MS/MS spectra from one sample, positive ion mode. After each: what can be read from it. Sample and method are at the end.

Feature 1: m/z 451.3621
57.0701 86 C4H9+
59.0494 32 C3H7O+
71.0855 100 C5H11+
85.1011 90 C6H13+
89.0596 64
99.1168 9 C7H15+
117.0908 7 C6H13O2+
133.0858 23
177.1121 11
195.1226 10 C8H19O5+
Best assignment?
Tentatively Hexaethylene glycol monododecyl ether, CCCCCCCCCCCCOCCOCCOCCOCCOCCOCCO or a related isomer (C24H50O7, [M+H]+). Class: Organooxygen compounds. (p = 0.53). Retention 437 s.
Candidates for C24H50O7 [M+H]+, with the chance of each: Hexaethylene glycol monododecyl ether, CCCCCCCCCCCCOCCOCCOCCOCCOCCOCCO 0.53 | none of these 0.47

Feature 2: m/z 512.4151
57.0701 83 C4H9+
59.0494 29 C3H7O+
71.0855 100 C5H11+
85.1011 100 C6H13+
89.0596 96 C4H9O2+
133.0858 76
177.1120 20 C8H17O4+
199.2055 20 C13H27O+
239.1486 18 C10H23O6+
257.2472 18 C16H33O2+
What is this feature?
Tentatively Dodecylheptaglycol, CCCCCCCCCCCCOCCOCCOCCOCCOCCOCCOCCO or a related isomer (C26H54O8, [M+NH4]+). Class: Organooxygen compounds. (p = 0.52). Retention 438 s.
Candidates for C26H54O8 [M+NH4]+, with the chance of each: Dodecylheptaglycol, CCCCCCCCCCCCOCCOCCOCCOCCOCCOCCOCCO 0.52 | none of these 0.48

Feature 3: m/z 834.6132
59.0494 43 C3H7O+
71.0855 100 C5H11+
87.0440 5 C4H7O2+
89.0596 26 C4H9O2+
113.1324 6 C8H17+
117.0909 16 C6H13O2+
133.0858 19
171.1741 17 C11H23O+
177.1120 7 C8H17O4+
229.2160 27 C14H29O2+
Which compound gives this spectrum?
Tentatively CCCCCCCCCCCCCOCCOCCOCCOCCOCCOCCOCCOCCOCCOCCOCCOCCOCCOCCO or a related isomer (C41H84O15, [M+NH4]+). Class: Organooxygen compounds. (p = 0.51). Retention 439 s.
Candidates for C41H84O15 [M+NH4]+, with the chance of each: CCCCCCCCCCCCCOCCOCCOCCOCCOCCOCCOCCOCCOCCOCCOCCOCCOCCOCCO 0.11 | CCCCCCCCOCC(C)OCC(C)OCC(C)OCC(C)OCC(C)OCCOCCOCCOCCOCCOCCOCCOCCOCCO (in silico) 0.06 | none of these 0.83

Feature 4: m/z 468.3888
57.0701 78 C4H9+
59.0493 29 C3H7O+
71.0855 100 C5H11+
85.1011 98 C6H13+
89.0596 84
133.0858 38
177.1119 24
199.2054 20 C13H27O+
257.2472 19 C16H33O2+
451.3624 20 C24H51O7+ (NH3 lost)
What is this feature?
Tentatively Hexaethylene glycol monododecyl ether, CCCCCCCCCCCCOCCOCCOCCOCCOCCOCCO or a related isomer (C24H50O7, [M+NH4]+). Class: Organooxygen compounds. (p = 0.55). Retention 439 s.
Candidates for C24H50O7 [M+NH4]+, with the chance of each: Hexaethylene glycol monododecyl ether, CCCCCCCCCCCCOCCOCCOCCOCCOCCOCCO 0.55 | none of these 0.45

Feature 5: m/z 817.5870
57.0701 59 C4H9+
59.0493 49 C3H7O+
71.0855 100 C5H11+
87.0440 12 C4H7O2+
89.0596 45 C4H9O2+
117.0908 19 C6H13O2+
133.0858 31
171.1741 11 C11H23O+
177.1119 9 C8H17O4+
229.2159 19 C14H29O2+
What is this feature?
Ion formula probably C41H85O15+. (p = 0.80). Retention 439 s.

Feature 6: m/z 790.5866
57.0701 58 C4H9+
59.0494 44 C3H7O+
71.0855 100 C5H11+
89.0596 25 C4H9O2+
113.1323 6 C8H17+
117.0909 16 C6H13O2+
133.0858 18
171.1741 19 C11H23O+
177.1119 6 C8H17O4+
229.2160 28 C14H29O2+
What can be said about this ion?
Tentatively CCCCCCCCCCCCCOCCOCCOCCOCCOCCOCCOCCOCCOCCOCCOCCOCCOCCO or a related isomer (C39H80O14, [M+NH4]+). Class: Organooxygen compounds. (p = 0.52). Retention 440 s.

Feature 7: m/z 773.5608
57.0701 63 C4H9+
59.0494 53 C3H7O+
71.0855 100 C5H11+
87.0440 11 C4H7O2+
89.0596 47 C4H9O2+
117.0909 19 C6H13O2+
133.0858 31
171.1741 12 C11H23O+
177.1120 9 C8H17O4+
229.2159 19 C14H29O2+
What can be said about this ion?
Ion formula probably C39H81O14+. Class: Organooxygen compounds. (p = 0.82). Retention 441 s.

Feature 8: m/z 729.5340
57.0701 62 C4H9+
59.0494 51 C3H7O+
71.0855 100 C5H11+
87.0440 7 C4H7O2+
89.0596 38 C4H9O2+
117.0909 19 C6H13O2+
133.0858 25
171.1741 11 C11H23O+
177.1120 6 C8H17O4+
229.2160 19 C14H29O2+
Best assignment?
Ion formula probably C37H77O13+. (p = 0.52). Retention 442 s.
Candidates for C37H76O13 [M+H]+, with the chance of each: CCCCCCCCCCCCCOCCOCCOCCOCCOCCOCCOCCOCCOCCOCCOCCOCCO 0.26 | CCCCCCC(CCCCC)COCCOCCOCCOCCOCCOCCOCCOCCOCCOCCOCCOCCO 0.03 | none of these 0.71

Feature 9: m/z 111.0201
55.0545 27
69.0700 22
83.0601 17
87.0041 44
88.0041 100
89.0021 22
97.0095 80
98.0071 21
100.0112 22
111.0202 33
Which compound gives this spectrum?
Unassigned. Retention 443 s.

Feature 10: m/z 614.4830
57.0701 67 C4H9+
59.0493 47 C3H7O+
71.0855 100 C5H11+
73.0283 19 C3H5O2+
85.1011 16 C6H13+
89.0596 33 C4H9O2+
117.0908 14 C6H13O2+
133.0858 17
171.1741 14 C11H23O+
229.2159 23 C14H29O2+
Which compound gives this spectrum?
Tentatively CCCCCCCCCCOCC(C)OCC(C)OCC(C)OCCOCCOCCOCCOCCOCCO or a related isomer (C31H64O10, [M+NH4]+). (p = 0.56). Retention 444 s.
Candidates for C31H64O10 [M+NH4]+, with the chance of each: CCCCCCCCCCOCC(C)OCC(C)OCC(C)OCCOCCOCCOCCOCCOCCO 0.56 | CCCCCCCCCCCCCOCCOCCOCCOCCOCCOCCOCCOCCOCCO 0.06 | none of these 0.38

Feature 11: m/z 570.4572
57.0701 64 C4H9+
59.0494 47 C3H7O+
71.0855 100 C5H11+
73.0284 13 C3H5O2+
85.1011 14 C6H13+
89.0596 21 C4H9O2+
117.0909 14 C6H13O2+
133.0858 17
171.1741 19 C11H23O+
229.2160 27 C14H29O2+
What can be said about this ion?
Tentatively CCCCCCCCCCCCOCCCOCCOCCOCCOCCOCCOCCOCCO or a related isomer (C29H60O9, [M+NH4]+). Class: Organooxygen compounds. (p = 0.51). Retention 445 s.

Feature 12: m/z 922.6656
71.0855 42 C5H11+
85.1011 36 C6H13+
87.0440 22 C4H7O2+
89.0596 100 C4H9O2+
103.0753 6 C5H11O2+
117.0908 9 C6H13O2+
131.0701 8 C6H11O3+
133.0857 72
177.1119 26 C8H17O4+
922.6664 9 C45H96NO17+ precursor
Which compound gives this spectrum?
C45H96NO17+; most likely C45H92O17 as [M+NH4]+. No structure assigned. Class: Organooxygen compounds. (p = 0.85). Retention 447 s.
Candidates for C45H92O17 [M+NH4]+, with the chance of each: CCCCCCCCCCCCCOCCOCCOCCOCCOCCOCCOCCOCCOCCOCCOCCOCCOCCOCCOCCOCCO 0.41 | CC(C)CCCCCCCCCCOCCOCCOCCOCCOCCOCCOCCOCCOCCOCCOCCOCCOCCOCCOCCOCCO 0.03 | none of these 0.56

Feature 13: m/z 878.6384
71.0855 51 C5H11+
85.1011 45 C6H13+
87.0439 21 C4H7O2+
89.0595 100 C4H9O2+
103.0752 6 C5H11O2+
117.0908 8 C6H13O2+
131.0701 7 C6H11O3+
133.0857 70
177.1119 24 C8H17O4+
878.6407 7 C43H92NO16+ precursor
What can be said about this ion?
Tentatively CCCCCCCCCCCCCOCCOCCOCCOCCOCCOCCOCCOCCOCCOCCOCCOCCOCCOCCOCCO or a related isomer (C43H88O16, [M+NH4]+). (p = 0.51). Retention 448 s.
Candidates for C43H88O16 [M+NH4]+, with the chance of each: CCCCCCCCCCCCCOCCOCCOCCOCCOCCOCCOCCOCCOCCOCCOCCOCCOCCOCCOCCO 0.28 | CC(C)CCCCCCCCCCOCCOCCOCCOCCOCCOCCOCCOCCOCCOCCOCCOCCOCCOCCOCCO 0.07 | none of these 0.65

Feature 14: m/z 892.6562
71.0855 100 C5H11+
87.0440 5 C4H7O2+
89.0596 21 C4H9O2+
113.1323 5 C8H17+
117.0909 17 C6H13O2+
133.0858 15
171.1741 16 C11H23O+
177.1119 5 C8H17O4+
229.2159 29 C14H29O2+
892.6589 5 C44H94NO16+ precursor
Annotation?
C44H94NO16+; most likely C44H90O16 as [M+NH4]+. No structure assigned. Class: Organooxygen compounds. A better scan would help confirm this. (p = 0.74). Retention 456 s.
Candidates for C44H90O16 [M+NH4]+, with the chance of each: CCCCCCCCCCOCC(C)OCC(C)OCC(C)OCC(C)OCCOCCOCCOCCOCCOCCOCCOCCOCCOCCOCCO (in silico) 0.15 | none of these 0.85

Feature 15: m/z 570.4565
57.0701 92 C4H9+
59.0493 23 C3H7O+
71.0855 100 C5H11+
85.1011 82 C6H13+
89.0596 98 C4H9O2+
99.1167 13 C7H15+
133.0858 87
177.1119 25 C8H17O4+
257.2472 8 C16H33O2+
327.2009 24 C14H31O8+
Identity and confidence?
Tentatively CCCCCCCCCCCCCOCCOCCOCCOCCOCCOCCOCCOCCO or a related isomer (C29H60O9, [M+NH4]+). Class: Organooxygen compounds. (p = 0.52). Retention 457 s.
Candidates for C29H60O9 [M+NH4]+, with the chance of each: CCCCCCCCCCCCCOCCOCCOCCOCCOCCOCCOCCOCCO 0.41 | CC(C)CCCCCCCCCCOCCOCCOCCOCCOCCOCCOCCOCCO 0.10 | none of these 0.49

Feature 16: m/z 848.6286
59.0493 42 C3H7O+
71.0855 100 C5H11+
87.0440 4 C4H7O2+
89.0596 19 C4H9O2+
113.1323 6 C8H17+
117.0909 16 C6H13O2+
133.0858 13
171.1741 16 C11H23O+
177.1119 4 C8H17O4+
229.2159 25 C14H29O2+
What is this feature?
Ion formula probably C42H90NO15+. (p = 0.57). Retention 457 s.
Candidates for C42H86O15 [M+NH4]+, with the chance of each: CCCCCCCCOCC(C)OCC(C)OCC(C)OCC(C)OCC(C)OCC(C)OCCOCCOCCOCCOCCOCCOCCOCCO (in silico) 0.22 | none of these 0.78

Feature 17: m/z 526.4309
57.0701 96 C4H9+
59.0494 19 C3H7O+
71.0855 100 C5H11+
85.1011 80 C6H13+
89.0596 96
99.1167 14 C7H15+
133.0858 67
177.1120 40
283.1748 31 C12H27O7+
509.4045 14 C27H57O8+ (NH3 lost)
What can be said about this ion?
Tentatively CCCCCCCCCCCCCOCCOCCOCCOCCOCCOCCOCCO or a related isomer (C27H56O8, [M+NH4]+). Class: Organooxygen compounds. (p = 0.66). Retention 459 s.
Candidates for C27H56O8 [M+NH4]+, with the chance of each: CCCCCCCCCCCCCOCCOCCOCCOCCOCCOCCOCCO 0.66 | CC(C)CCCCCCCCCCOCCOCCOCCOCCOCCOCCOCCO 0.04 | none of these 0.30

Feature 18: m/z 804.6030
57.0701 59 C4H9+
59.0494 47 C3H7O+
71.0855 100 C5H11+
89.0596 19 C4H9O2+
101.0961 5 C6H13O+
113.1324 6 C8H17+
117.0909 16 C6H13O2+
133.0858 13
171.1742 18 C11H23O+
229.2160 25 C14H29O2+
Which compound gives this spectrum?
C40H86NO14+; most likely C40H82O14 as [M+NH4]+. No structure assigned. Class: Organooxygen compounds. (p = 0.86). Retention 459 s.
Candidates for C40H82O14 [M+NH4]+, with the chance of each: CCCCCCCCOCC(C)OCC(C)OCC(C)OCC(C)OCC(C)OCC(C)OCCOCCOCCOCCOCCOCCOCCO (in silico) 0.15 | CCCCCCCCCCOCC(C)OCC(C)OCC(C)OCC(C)OCCOCCOCCOCCOCCOCCOCCOCCOCCO (in silico) 0.04 | none of these 0.81

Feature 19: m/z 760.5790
57.0701 65 C4H9+
59.0493 48 C3H7O+
71.0855 100 C5H11+
73.0283 6 C3H5O2+
89.0596 17 C4H9O2+
113.1323 6 C8H17+
117.0909 17 C6H13O2+
133.0858 11
171.1741 16 C11H23O+
229.2160 24 C14H29O2+
Best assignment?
C38H82NO13+; most likely C38H78O13 as [M+NH4]+. No structure assigned. Class: Organooxygen compounds. (p = 0.89). Retention 459 s.
Candidates for C38H78O13 [M+NH4]+, with the chance of each: CCCCCCCCOCC(C)OCC(C)OCC(C)OCC(C)OCC(C)OCC(C)OCCOCCOCCOCCOCCOCCO (in silico) 0.16 | none of these 0.84

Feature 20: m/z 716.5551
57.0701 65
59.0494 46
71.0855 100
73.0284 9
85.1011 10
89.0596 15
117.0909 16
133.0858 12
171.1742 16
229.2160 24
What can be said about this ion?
Low-mass fragments fit 171.1742 C11H23O+, 117.0909 C6H13O2+, 89.0596 C4H9O2+, 85.1011 C6H13+, 73.0284 C3H5O2+, 71.0855 C5H11+, 59.0494 C3H7O+, 57.0701 C4H9+. Retention 461 s.

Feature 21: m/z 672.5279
57.0701 64 C4H9+
59.0494 48 C3H7O+
71.0855 100 C5H11+
73.0284 9 C3H5O2+
85.1011 10 C6H13+
89.0596 16 C4H9O2+
117.0909 17 C6H13O2+
133.0858 8
171.1741 18 C11H23O+
229.2160 28 C14H29O2+
Annotation?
C34H74NO11+; most likely C34H70O11 as [M+NH4]+. No structure assigned. Class: Organooxygen compounds. (p = 0.89). Retention 463 s.
Candidates for C34H70O11 [M+NH4]+, with the chance of each: CCCCCCCCOCC(C)OCC(C)OCC(C)OCC(C)OCC(C)OCC(C)OCCOCCOCCOCCO (in silico) 0.13 | none of these 0.87

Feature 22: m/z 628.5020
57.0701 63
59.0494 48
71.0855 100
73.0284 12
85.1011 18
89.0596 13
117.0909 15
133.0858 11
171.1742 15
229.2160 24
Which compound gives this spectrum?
Low-mass fragments fit 171.1742 C11H23O+, 117.0909 C6H13O2+, 89.0596 C4H9O2+, 85.1011 C6H13+, 73.0284 C3H5O2+, 71.0855 C5H11+, 59.0494 C3H7O+, 57.0701 C4H9+. Retention 463 s.

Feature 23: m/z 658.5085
57.0701 83 C4H9+
59.0493 25 C3H7O+
71.0855 84 C5H11+
85.1011 64 C6H13+
87.0440 13 C4H7O2+
89.0596 100 C4H9O2+
117.0908 9 C6H13O2+
133.0858 79
177.1119 28 C8H17O4+
415.2533 11 C18H39O10+
Best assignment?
Tentatively C13-Alcohol-10-ethoxylate, CCCCCCCCCCCCCOCCOCCOCCOCCOCCOCCOCCOCCOCCOCCO or a related isomer (C33H68O11, [M+NH4]+). Class: Organooxygen compounds. (p = 0.52). Retention 464 s.
Candidates for C33H68O11 [M+NH4]+, with the chance of each: C13-Alcohol-10-ethoxylate, CCCCCCCCCCCCCOCCOCCOCCOCCOCCOCCOCCOCCOCCOCCO 0.38 | CC(C)CCCCCCCCCCOCCOCCOCCOCCOCCOCCOCCOCCOCCOCCO 0.04 | none of these 0.58

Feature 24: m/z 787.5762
57.0701 81 C4H9+
59.0493 57 C3H7O+
71.0855 95 C5H11+
85.1011 100 C6H13+
87.0439 18 C4H7O2+
89.0596 79 C4H9O2+
117.0909 21 C6H13O2+
133.0858 48
177.1119 13 C8H17O4+
257.2471 16 C16H33O2+
Best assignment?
Tentatively CCCCCCCCCCCCCCOCCOCCOCCOCCOCCOCCOCCOCCOCCOCCOCCOCCOCCO or a related isomer (C40H82O14, [M+H]+). (p = 0.52). Retention 465 s.
Candidates for C40H82O14 [M+H]+, with the chance of each: CCCCCCCCCCCCCCOCCOCCOCCOCCOCCOCCOCCOCCOCCOCCOCCOCCOCCO 0.41 | none of these 0.59

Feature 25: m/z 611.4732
57.0701 67 C4H9+
59.0494 54 C3H7O+
71.0855 100 C5H11+
73.0283 12 C3H5O2+
85.1011 12 C6H13+
89.0596 18 C4H9O2+
117.0909 17 C6H13O2+
133.0858 12
171.1741 10 C11H23O+
229.2160 14 C14H29O2+
What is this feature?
C32H67O10+; most likely C32H66O10 as [M+H]+. No structure assigned. Class: Organooxygen compounds. (p = 0.95). Retention 465 s.
Candidates for C32H66O10 [M+H]+, with the chance of each: CCCCCCCCCCCCOCC(C)OCC(C)OCCOCCOCCOCCOCCOCCOCCO 0.20 | CCCCCCCCCCCCCCOCCOCCOCCOCCOCCOCCOCCOCCOCCO 0.04 | CCCCCCCCCCOCC(C)OCC(C)OCC(C)OCC(C)OCCOCCOCCOCCOCCO (in silico) 0.03 | none of these 0.73

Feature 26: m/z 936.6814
71.0855 74 C5H11+
85.1011 66 C6H13+
87.0439 23 C4H7O2+
89.0595 100 C4H9O2+
99.1167 9 C7H15+
117.0908 11 C6H13O2+
133.0857 74
177.1119 26 C8H17O4+
227.2366 8 C15H31O+
936.6832 10 C46H98NO17+ precursor
What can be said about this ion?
Tentatively CCCCCCCCCCCCCCOCCOCCOCCOCCOCCOCCOCCOCCOCCOCCOCCOCCOCCOCCOCCOCCO or a related isomer (C46H94O17, [M+NH4]+). Class: Organooxygen compounds. (p = 0.51). Retention 465 s.
Candidates for C46H94O17 [M+NH4]+, with the chance of each: CCCCCCCCCCCCCCOCCOCCOCCOCCOCCOCCOCCOCCOCCOCCOCCOCCOCCOCCOCCOCCO 0.41 | none of these 0.59

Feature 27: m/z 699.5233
57.0701 82 C4H9+
59.0494 90 C3H7O+
71.0855 100 C5H11+
85.1011 80 C6H13+
87.0440 13 C4H7O2+
89.0596 66 C4H9O2+
101.0960 16 C6H13O+
117.0909 19 C6H13O2+
133.0858 43
177.1119 11 C8H17O4+
What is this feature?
Tentatively CCCCCCCCCCCCCCOCCOCCOCCOCCOCCOCCOCCOCCOCCOCCOCCO or a related isomer (C36H74O12, [M+H]+). Class: Organooxygen compounds. (p = 0.50). Retention 466 s.
Candidates for C36H74O12 [M+H]+, with the chance of each: CCCCCCCCCCCCCCOCCOCCOCCOCCOCCOCCOCCOCCOCCOCCOCCO 0.50 | CCCCCCCCCCCCOCCCCOCCOCCOCCOCCOCCOCCOCCOCCOCCOCCO 0.04 | none of these 0.46

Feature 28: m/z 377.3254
57.0701 100 C4H9+
59.0494 32 C3H7O+
71.0855 100 C5H11+
85.1011 86 C6H13+
89.0596 17
99.1168 11 C7H15+
103.0752 4
117.0909 7 C6H13O2+
133.0858 11
151.0963 6 C6H15O4+
What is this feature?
Tentatively 2-[2-[2-(2-tridecoxyethoxy)ethoxy]ethoxy]ethanol, CCCCCCCCCCCCCOCCOCCOCCOCCO or a related isomer (C21H44O5, [M+H]+). Class: Organooxygen compounds. (p = 0.51). Retention 467 s.
Candidates for C21H44O5 [M+H]+, with the chance of each: 2-[2-[2-(2-tridecoxyethoxy)ethoxy]ethoxy]ethanol, CCCCCCCCCCCCCOCCOCCOCCOCCO 0.35 | none of these 0.65

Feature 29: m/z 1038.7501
85.1010 100 C6H13+
87.0439 15 C4H7O2+
89.0595 46 C4H9O2+
99.1167 9 C7H15+
117.0908 23 C6H13O2+
133.0857 37
177.1118 14 C8H17O4+
199.2053 18 C13H27O+
257.2470 30 C16H33O2+
1038.7554 13 C51H108NO19+ precursor
What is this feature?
Ion formula probably C51H108NO19+. (p = 0.58). Retention 476 s.
Candidates for C51H104O19 [M+NH4]+, with the chance of each: CCCCCCCCCCCCCCCOCCOCCOCCOCCOCCOCCOCCOCCOCCOCCOCCOCCOCCOCCOCCOCCOCCOCCO 0.19 | CCCCCCCCCCCCCOCC(C)OCC(C)OCCOCCOCCOCCOCCOCCOCCOCCOCCOCCOCCOCCOCCOCCOCCOCCO (in silico) 0.03 | CCCCCCCCCCCCCOCCOCCOCCOCCOCCOCCOCCOCCOCCOCCOCCOCCOCCOCCOCCOCCOCCOCCOCC (in silico) 0.03 | none of these 0.75

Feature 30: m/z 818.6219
57.0701 59 C4H9+
59.0493 44 C3H7O+
71.0855 100 C5H11+
73.0283 24 C3H5O2+
85.1011 12 C6H13+
89.0596 22 C4H9O2+
117.0908 18 C6H13O2+
133.0858 14
171.1740 15 C11H23O+
229.2159 24 C14H29O2+
Annotation?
C41H88NO14+; most likely C41H84O14 as [M+NH4]+. No structure assigned. A better scan would help confirm this. (p = 0.71). Retention 477 s.
Candidates for C41H84O14 [M+NH4]+, with the chance of each: CCCCCCCCCCCCOCC(C)OCC(C)OCC(C)OCCOCCOCCOCCOCCOCCOCCOCCOCCOCCO (in silico) 0.11 | CCCCCCCCCCCCCCCOCCOCCOCCOCCOCCOCCOCCOCCOCCOCCOCCOCCOCCO 0.03 | none of these 0.86

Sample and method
Source given for the study: built environment
Mass spectrometer: Q Exactive
Material: metal surface swab
Surface location: water_fountain
Extract: 50% ethanol
Setting: office building
Method: C18 positive ESI Q Exactive Plus
Data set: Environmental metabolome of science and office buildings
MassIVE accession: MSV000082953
